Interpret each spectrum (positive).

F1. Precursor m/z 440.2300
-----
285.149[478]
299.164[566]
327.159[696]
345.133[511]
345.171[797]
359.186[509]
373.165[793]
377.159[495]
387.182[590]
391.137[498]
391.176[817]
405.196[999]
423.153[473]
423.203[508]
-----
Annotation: The ion is C22H34NO8+. It comes off at 443 s.
Peak formulas, by exact mass: 299.164 = C19H23O3+ | 327.159 = C20H23O4+ | 345.133 = C19H21O6+ (loss of C3H13NO2) | 345.171 = C20H25O5+ (loss of C2H9NO3) | 359.186 = C21H27O5+ (loss of CH7NO3) | 373.165 = C21H25O6+ (loss of CH9NO2) | 377.159 = C20H25O7+ (loss of C2H9NO) | 387.182 = C22H27O6+ (loss of 2 H2O + NH3) | 391.176 = C21H27O7+ (loss of CH7NO) | 423.203 = C22H31O8+ (loss of NH3)

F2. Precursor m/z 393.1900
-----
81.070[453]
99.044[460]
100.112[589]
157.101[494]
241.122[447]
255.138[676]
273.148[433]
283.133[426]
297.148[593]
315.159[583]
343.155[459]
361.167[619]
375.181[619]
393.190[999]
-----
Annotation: Ion C21H29O7+, likely [M+H]+ of C21H28O7; structure open. It comes off at 465 s.
Peak formulas, by exact mass: 81.070 = C6H9+ | 99.044 = C5H7O2+ | 157.101 = C12H13+ | 241.122 = C16H17O2+ | 255.138 = C17H19O2+ | 273.148 = C17H21O3+ | 283.133 = C18H19O3+ | 297.148 = C19H21O3+ (loss of C2H8O4) | 315.159 = C19H23O4+ (loss of C2H6O3) | 343.155 = C20H23O5+ (loss of CH6O2) | 375.181 = C21H27O6+ (loss of H2O) | 393.190 = C21H29O7+ (precursor)

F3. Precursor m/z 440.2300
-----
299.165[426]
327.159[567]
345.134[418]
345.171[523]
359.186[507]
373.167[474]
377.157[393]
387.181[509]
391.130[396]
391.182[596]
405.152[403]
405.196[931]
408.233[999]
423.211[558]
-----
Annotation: The ion is C22H34NO8+. This scan alone may not settle the call. It comes off at 431 s.

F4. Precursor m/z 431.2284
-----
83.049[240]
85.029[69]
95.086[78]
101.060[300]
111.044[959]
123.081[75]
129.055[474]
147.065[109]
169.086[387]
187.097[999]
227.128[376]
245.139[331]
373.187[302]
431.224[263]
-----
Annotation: Ion C21H35O9+, likely [M+H]+ of C21H34O9; structure open. It comes off at 439 s.
Peak formulas, by exact mass: 83.049 = C5H7O+ | 85.029 = C4H5O2+ | 95.086 = C7H11+ | 101.060 = C5H9O2+ | 111.044 = C6H7O2+ | 123.081 = C8H11O+ | 129.055 = C6H9O3+ | 147.065 = C6H11O4+ | 169.086 = C9H13O3+ | 187.097 = C9H15O4+ | 227.128 = C12H19O4+ | 245.139 = C12H21O5+ | 373.187 = C18H29O8+ (loss of C3H6O) | 431.224 = C21H35O9+ (precursor)

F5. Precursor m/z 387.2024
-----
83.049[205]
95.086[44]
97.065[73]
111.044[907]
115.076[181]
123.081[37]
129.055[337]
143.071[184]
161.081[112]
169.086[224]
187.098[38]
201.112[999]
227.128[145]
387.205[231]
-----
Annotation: Best ion formula, uncertain: C19H31O8+. It comes off at 486 s.
Peak formulas, by exact mass: 83.049 = C5H7O+ | 95.086 = C7H11+ | 97.065 = C6H9O+ | 111.044 = C6H7O2+ | 115.076 = C6H11O2+ | 129.055 = C6H9O3+ | 143.071 = C7H11O3+ | 161.081 = C7H13O4+ | 169.086 = C9H13O3+ | 201.112 = C10H17O4+ | 227.128 = C12H19O4+ | 387.205 = C19H31O8+ (precursor)

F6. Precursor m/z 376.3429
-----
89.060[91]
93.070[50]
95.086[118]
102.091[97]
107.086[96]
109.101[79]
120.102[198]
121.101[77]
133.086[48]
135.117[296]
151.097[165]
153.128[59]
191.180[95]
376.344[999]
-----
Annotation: Ion C21H46NO4+, likely [M]+ of C21H46NO4; structure open. Likely class: Organonitrogen compounds. This scan alone may not settle the call. It comes off at 583 s.
Structure candidates for C21H46NO4 [M]+, most likely first: CCCCCCCCCCCCOCC(O)C[N+](C)(CCO)CCCO (in silico) 12% | CCCCCCCCCCCCOCC(O)C[N+](CC)(CCO)CCO 3% | other 85%
Peak formulas, by exact mass: 93.070 = C7H9+ | 95.086 = C7H11+ | 102.091 = C5H12NO+ | 107.086 = C8H11+ | 109.101 = C8H13+ | 120.102 = C5H14NO2+ | 121.101 = C9H13+ | 135.117 = C10H15+ | 151.097 = C6H15O4+ | 153.128 = C10H17O+ | 191.180 = C14H23+ | 376.344 = C21H46NO4+ (precursor)

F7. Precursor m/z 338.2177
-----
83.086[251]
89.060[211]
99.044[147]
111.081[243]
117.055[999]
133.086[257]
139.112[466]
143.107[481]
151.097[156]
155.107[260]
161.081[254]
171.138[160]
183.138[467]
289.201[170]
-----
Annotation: Ion C15H32NO7+, likely [M+NH4]+ of C15H28O7; structure open. It comes off at 491 s.
Peak formulas, by exact mass: 83.086 = C6H11+ | 89.060 = C4H9O2+ | 99.044 = C5H7O2+ | 111.081 = C7H11O+ | 117.055 = C5H9O3+ | 133.086 = C6H13O3+ | 139.112 = C9H15O+ | 143.107 = C8H15O2+ | 151.097 = C6H15O4+ | 155.107 = C9H15O2+ | 161.081 = C7H13O4+ | 171.138 = C10H19O2+ | 183.138 = C11H19O2+

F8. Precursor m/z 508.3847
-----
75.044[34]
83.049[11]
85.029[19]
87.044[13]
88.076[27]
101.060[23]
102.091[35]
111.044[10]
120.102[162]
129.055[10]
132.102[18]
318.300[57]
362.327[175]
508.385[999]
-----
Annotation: Tentative formulas, best first: C26H54NO8+ 0.89. If C26H54NO8+: assigned ions: 362.327 C20H44NO4+, 318.300 C18H40NO3+, 129.055 C6H9O3+, 111.044 C6H7O2+, 101.060 C5H9O2+, 87.044 C4H7O2+, 85.029 C4H5O2+, 83.049 C5H7O+, 75.044 C3H7O2+. Precursor loses C6H10O4 to 362.327. It comes off at 540 s.

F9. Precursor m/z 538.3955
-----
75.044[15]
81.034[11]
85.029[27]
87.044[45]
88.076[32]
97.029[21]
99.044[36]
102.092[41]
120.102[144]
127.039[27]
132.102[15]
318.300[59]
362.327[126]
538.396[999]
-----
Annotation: Tentative formulas, best first: C27H56NO9+ 0.65. If C27H56NO9+: assigned ions: 362.327 C20H44NO4+, 318.300 C18H40NO3+, 127.039 C6H7O3+, 99.044 C5H7O2+, 97.029 C5H5O2+, 87.044 C4H7O2+, 85.029 C4H5O2+, 81.034 C5H5O+, 75.044 C3H7O2+. It comes off at 544 s.

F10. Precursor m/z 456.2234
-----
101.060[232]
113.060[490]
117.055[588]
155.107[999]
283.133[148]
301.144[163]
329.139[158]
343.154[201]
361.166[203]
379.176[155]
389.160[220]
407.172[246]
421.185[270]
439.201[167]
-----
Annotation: Ion C22H34NO9+, likely [M+NH4]+ of C22H30O9; structure open. It comes off at 441 s.
Peak formulas, by exact mass: 101.060 = C5H9O2+ | 113.060 = C6H9O2+ | 117.055 = C5H9O3+ | 155.107 = C9H15O2+ | 329.139 = C19H21O5+ | 343.154 = C20H23O5+ | 361.166 = C20H25O6+ (loss of C2H9NO3) | 379.176 = C20H27O7+ (loss of C2H7NO2) | 389.160 = C21H25O7+ (loss of CH9NO2) | 407.172 = C21H27O8+ (loss of CH7NO) | 421.185 = C22H29O8+ (loss of H2O + NH3)

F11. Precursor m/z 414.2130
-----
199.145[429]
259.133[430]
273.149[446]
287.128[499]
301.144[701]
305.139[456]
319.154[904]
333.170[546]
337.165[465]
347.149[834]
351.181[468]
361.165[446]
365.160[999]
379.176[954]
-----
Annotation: Precursor loses H2O + NH3 to 379.176. It comes off at 443 s.

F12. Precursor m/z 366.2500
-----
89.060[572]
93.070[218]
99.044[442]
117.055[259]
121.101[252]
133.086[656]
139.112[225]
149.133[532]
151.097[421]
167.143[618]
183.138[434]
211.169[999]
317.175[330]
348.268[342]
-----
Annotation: Ion C17H36NO7+, likely [M+NH4]+ of C17H32O7; structure open. This scan alone may not settle the call. It comes off at 580 s.
Peak formulas, by exact mass: 89.060 = C4H9O2+ | 93.070 = C7H9+ | 99.044 = C5H7O2+ | 117.055 = C5H9O3+ | 121.101 = C9H13+ | 133.086 = C6H13O3+ | 139.112 = C9H15O+ | 149.133 = C11H17+ | 151.097 = C6H15O4+ | 167.143 = C11H19O+ | 183.138 = C11H19O2+

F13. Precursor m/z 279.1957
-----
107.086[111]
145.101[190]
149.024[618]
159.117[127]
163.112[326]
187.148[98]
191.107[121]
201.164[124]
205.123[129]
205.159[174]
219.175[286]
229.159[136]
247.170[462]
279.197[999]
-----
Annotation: The ion is C17H27O3+. It comes off at 610 s.
Peak formulas, by exact mass: 107.086 = C8H11+ | 145.101 = C11H13+ | 159.117 = C12H15+ | 163.112 = C11H15O+ | 187.148 = C14H19+ (loss of C3H8O3) | 191.107 = C12H15O2+ (loss of C5H12O) | 201.164 = C15H21+ (loss of C2H6O3) | 205.123 = C13H17O2+ (loss of C4H10O) | 205.159 = C14H21O+ (loss of C3H6O2) | 219.175 = C15H23O+ (loss of C2H4O2) | 229.159 = C16H21O+ (loss of CH6O2) | 247.170 = C16H23O2+ (loss of CH4O) | 279.197 = C17H27O3+ (precursor)

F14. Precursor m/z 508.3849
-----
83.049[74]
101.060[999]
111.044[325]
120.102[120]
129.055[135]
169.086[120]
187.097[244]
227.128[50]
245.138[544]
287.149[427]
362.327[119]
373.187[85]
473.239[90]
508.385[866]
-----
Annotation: Best ion formula, uncertain: C26H54NO8+. It comes off at 532 s.
Structure candidates for C26H50O8 [M+NH4]+, most likely first: bis[4-(2-butoxyethoxy)butyl] hexanedioate, CCCCOCCOCCCCOC(=O)CCCCC(=O)OCCCCOCCOCCCC 15% | other 85%
Peak formulas, by exact mass: 83.049 = C5H7O+ | 101.060 = C5H9O2+ | 111.044 = C6H7O2+ | 120.102 = C5H14NO2+ | 129.055 = C6H9O3+ | 169.086 = C9H13O3+ | 187.097 = C9H15O4+ | 227.128 = C12H19O4+ | 245.138 = C12H21O5+ | 362.327 = C20H44NO4+ | 508.385 = C26H54NO8+ (precursor)

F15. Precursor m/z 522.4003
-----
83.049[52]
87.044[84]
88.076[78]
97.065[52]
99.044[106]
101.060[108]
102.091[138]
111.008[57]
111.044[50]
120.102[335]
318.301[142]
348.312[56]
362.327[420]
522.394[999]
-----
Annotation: Tentative formulas, best first: C27H56NO8+ 0.77. If C27H56NO8+: peaks explained: 362.327 C20H44NO4+, 348.312 C19H42NO4+, 318.301 C18H40NO3+, 111.044 C6H7O2+, 111.008 C5H3O3+, 101.060 C5H9O2+, 99.044 C5H7O2+, 97.065 C6H9O+, 87.044 C4H7O2+, 83.049 C5H7O+. It comes off at 572 s.

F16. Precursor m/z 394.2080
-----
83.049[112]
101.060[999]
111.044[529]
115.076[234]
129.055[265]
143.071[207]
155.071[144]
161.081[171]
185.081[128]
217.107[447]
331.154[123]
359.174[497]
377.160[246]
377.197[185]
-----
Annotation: Ion C17H32NO9+, likely [M+NH4]+ of C17H28O9; structure open. Likely class: Carboxylic acids and derivatives. This scan alone may not settle the call. It comes off at 440 s.
Peak formulas, by exact mass: 83.049 = C5H7O+ | 101.060 = C5H9O2+ | 111.044 = C6H7O2+ | 115.076 = C6H11O2+ | 129.055 = C6H9O3+ | 143.071 = C7H11O3+ | 155.071 = C8H11O3+ | 161.081 = C7H13O4+ | 185.081 = C9H13O4+ | 217.107 = C10H17O5+

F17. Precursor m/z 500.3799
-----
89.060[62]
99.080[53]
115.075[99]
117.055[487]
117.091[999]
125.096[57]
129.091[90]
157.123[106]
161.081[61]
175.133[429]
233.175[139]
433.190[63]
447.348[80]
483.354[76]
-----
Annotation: Likely PPG (8), CC(O)COC(C)COC(C)COC(C)COC(C)COC(C)COC(C)COC(C)CO or a close isomer (C24H50O9, [M+NH4]+). It comes off at 461 s.
Structure candidates for C24H50O9 [M+NH4]+, most likely first: PPG (8), CC(O)COC(C)COC(C)COC(C)COC(C)COC(C)COC(C)COC(C)CO 18% | other 82%
Peak formulas, by exact mass: 89.060 = C4H9O2+ | 99.080 = C6H11O+ | 115.075 = C6H11O2+ | 117.055 = C5H9O3+ | 117.091 = C6H13O2+ | 125.096 = C8H13O+ | 129.091 = C7H13O2+ | 157.123 = C9H17O2+ | 161.081 = C7H13O4+ | 175.133 = C9H19O3+ | 233.175 = C12H25O4+ | 483.354 = C24H51O9+ (loss of NH3)

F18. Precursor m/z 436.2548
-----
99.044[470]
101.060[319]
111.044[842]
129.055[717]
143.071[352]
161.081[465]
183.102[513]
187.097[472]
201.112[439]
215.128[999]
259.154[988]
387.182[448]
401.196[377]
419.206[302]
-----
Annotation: Likely (AA-BD)2 linear, O=C(O)CCCCC(=O)OCCCCOC(=O)CCCCC(=O)OCCCCO or a close isomer (C20H34O9, [M+NH4]+). It comes off at 523 s.
Peak formulas, by exact mass: 99.044 = C5H7O2+ | 101.060 = C5H9O2+ | 111.044 = C6H7O2+ | 129.055 = C6H9O3+ | 143.071 = C7H11O3+ | 161.081 = C7H13O4+ | 183.102 = C10H15O3+ | 187.097 = C9H15O4+ | 201.112 = C10H17O4+ | 215.128 = C11H19O4+ | 259.154 = C13H23O5+

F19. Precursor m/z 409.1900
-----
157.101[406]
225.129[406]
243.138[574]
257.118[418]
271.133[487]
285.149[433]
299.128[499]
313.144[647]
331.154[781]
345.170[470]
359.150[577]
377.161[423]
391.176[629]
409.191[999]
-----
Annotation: Likely calcium adduct ion: CaC17H36NO5Cl+. It comes off at 434 s.

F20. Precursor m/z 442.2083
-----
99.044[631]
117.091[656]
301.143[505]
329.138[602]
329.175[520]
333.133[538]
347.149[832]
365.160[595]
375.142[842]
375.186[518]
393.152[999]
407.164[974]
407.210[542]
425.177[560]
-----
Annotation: Ion C21H32NO9+, likely [M+NH4]+ of C21H28O9; structure open. It comes off at 434 s.
Peak formulas, by exact mass: 99.044 = C5H7O2+ | 117.091 = C6H13O2+ | 301.143 = C18H21O4+ | 329.138 = C19H21O5+ | 329.175 = C20H25O4+ | 333.133 = C18H21O6+ | 347.149 = C19H23O6+ (loss of C2H9NO3) | 365.160 = C19H25O7+ (loss of C2H7NO2)

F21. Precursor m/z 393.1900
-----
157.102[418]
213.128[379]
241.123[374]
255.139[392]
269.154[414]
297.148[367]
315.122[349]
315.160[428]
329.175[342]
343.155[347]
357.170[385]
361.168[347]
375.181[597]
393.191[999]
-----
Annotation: Ion C21H29O7+, likely [M+H]+ of C21H28O7; structure open. It comes off at 441 s.
Peak formulas, by exact mass: 157.102 = C12H13+ | 213.128 = C15H17O+ | 241.123 = C16H17O2+ | 255.139 = C17H19O2+ | 269.154 = C18H21O2+ | 297.148 = C19H21O3+ (loss of C2H8O4) | 315.122 = C18H19O5+ (loss of C3H10O2) | 315.160 = C19H23O4+ (loss of C2H6O3) | 329.175 = C20H25O4+ (loss of CH2O2 + H2O) | 343.155 = C20H23O5+ (loss of CH6O2) | 357.170 = C21H25O5+ (loss of 2 H2O) | 375.181 = C21H27O6+ (loss of H2O) | 393.191 = C21H29O7+ (precursor)

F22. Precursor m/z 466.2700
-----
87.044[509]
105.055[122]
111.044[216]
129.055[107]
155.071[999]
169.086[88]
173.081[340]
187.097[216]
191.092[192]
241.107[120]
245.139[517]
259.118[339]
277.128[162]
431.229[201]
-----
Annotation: By mass alone: 155.071 C8H11O3+, 129.055 C6H9O3+, 111.044 C6H7O2+, 105.055 C4H9O3+, 87.044 C4H7O2+. It comes off at 435 s.

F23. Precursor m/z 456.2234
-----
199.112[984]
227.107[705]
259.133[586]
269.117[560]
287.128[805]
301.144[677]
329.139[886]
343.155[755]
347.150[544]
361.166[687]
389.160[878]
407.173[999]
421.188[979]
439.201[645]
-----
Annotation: Ion C22H34NO9+, likely [M+NH4]+ of C22H30O9; structure open. It comes off at 436 s.
Peak formulas, by exact mass: 199.112 = C14H15O+ | 227.107 = C15H15O2+ | 259.133 = C16H19O3+ | 329.139 = C19H21O5+ | 343.155 = C20H23O5+ | 347.150 = C19H23O6+ | 361.166 = C20H25O6+ (loss of C2H9NO3) | 389.160 = C21H25O7+ (loss of CH9NO2) | 421.188 = C22H29O8+ (loss of H2O + NH3)

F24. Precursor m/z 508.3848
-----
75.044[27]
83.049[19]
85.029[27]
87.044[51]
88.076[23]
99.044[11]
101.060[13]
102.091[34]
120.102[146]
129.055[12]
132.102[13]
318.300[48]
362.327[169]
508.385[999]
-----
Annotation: Tentative formulas, best first: C26H54NO8+ 0.79. If C26H54NO8+: fragment formulas: 362.327 C20H44NO4+, 318.300 C18H40NO3+, 129.055 C6H9O3+, 101.060 C5H9O2+, 99.044 C5H7O2+, 87.044 C4H7O2+, 85.029 C4H5O2+, 83.049 C5H7O+, 75.044 C3H7O2+. Precursor loses C6H10O4 to 362.327. It comes off at 546 s.

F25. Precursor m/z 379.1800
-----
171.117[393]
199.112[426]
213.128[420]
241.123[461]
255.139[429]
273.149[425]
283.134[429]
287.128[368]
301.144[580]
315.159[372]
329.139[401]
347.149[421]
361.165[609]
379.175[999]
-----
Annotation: Likely calcium adduct ion: CaC16H34NO4Cl+. It comes off at 437 s.

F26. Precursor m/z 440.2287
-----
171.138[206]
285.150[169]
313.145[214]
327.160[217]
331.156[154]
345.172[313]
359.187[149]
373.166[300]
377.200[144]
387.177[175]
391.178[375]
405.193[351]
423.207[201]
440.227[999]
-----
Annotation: The ion is C22H34NO8+. It comes off at 472 s.
Peak formulas, by exact mass: 171.138 = C10H19O2+ | 313.145 = C19H21O4+ | 327.160 = C20H23O4+ | 331.156 = C19H23O5+ | 345.172 = C20H25O5+ (loss of C2H9NO3) | 359.187 = C21H27O5+ (loss of CH7NO3) | 373.166 = C21H25O6+ (loss of CH9NO2) | 405.193 = C22H29O7+ (loss of H2O + NH3) | 440.227 = C22H34NO8+ (precursor)

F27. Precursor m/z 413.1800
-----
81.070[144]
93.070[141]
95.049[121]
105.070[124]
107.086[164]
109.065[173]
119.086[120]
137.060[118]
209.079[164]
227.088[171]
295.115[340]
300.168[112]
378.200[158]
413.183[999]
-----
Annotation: By mass alone: 119.086 C9H11+, 109.065 C7H9O+, 107.086 C8H11+, 105.070 C8H9+, 95.049 C6H7O+, 93.070 C7H9+, 81.070 C6H9+. It comes off at 499 s.

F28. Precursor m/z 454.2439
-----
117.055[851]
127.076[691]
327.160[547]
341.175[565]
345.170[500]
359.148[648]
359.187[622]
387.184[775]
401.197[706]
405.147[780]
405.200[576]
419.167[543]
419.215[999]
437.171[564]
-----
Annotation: Ion C23H36NO8+, likely [M+NH4]+ of C23H32O8; structure open. It comes off at 464 s.
Peak formulas, by exact mass: 117.055 = C5H9O3+ | 127.076 = C7H11O2+ | 327.160 = C20H23O4+ | 341.175 = C21H25O4+ | 345.170 = C20H25O5+ | 359.148 = C20H23O6+ (loss of C3H13NO2) | 359.187 = C21H27O5+ (loss of C2H9NO3) | 401.197 = C23H29O6+ (loss of 2 H2O + NH3)

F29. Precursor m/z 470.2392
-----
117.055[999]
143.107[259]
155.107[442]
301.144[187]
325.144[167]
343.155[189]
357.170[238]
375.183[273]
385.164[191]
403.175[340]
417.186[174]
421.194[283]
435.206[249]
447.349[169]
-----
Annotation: Best ion formula, uncertain: C23H36NO9+. It comes off at 475 s.
Peak formulas, by exact mass: 117.055 = C5H9O3+ | 143.107 = C8H15O2+ | 155.107 = C9H15O2+ | 325.144 = C20H21O4+ | 343.155 = C20H23O5+ | 357.170 = C21H25O5+ | 385.164 = C22H25O6+ (loss of CH11NO3) | 403.175 = C22H27O7+ (loss of CH9NO2)

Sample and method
Source given for the study: environmental samples
Acquired on: Q Exactive
Run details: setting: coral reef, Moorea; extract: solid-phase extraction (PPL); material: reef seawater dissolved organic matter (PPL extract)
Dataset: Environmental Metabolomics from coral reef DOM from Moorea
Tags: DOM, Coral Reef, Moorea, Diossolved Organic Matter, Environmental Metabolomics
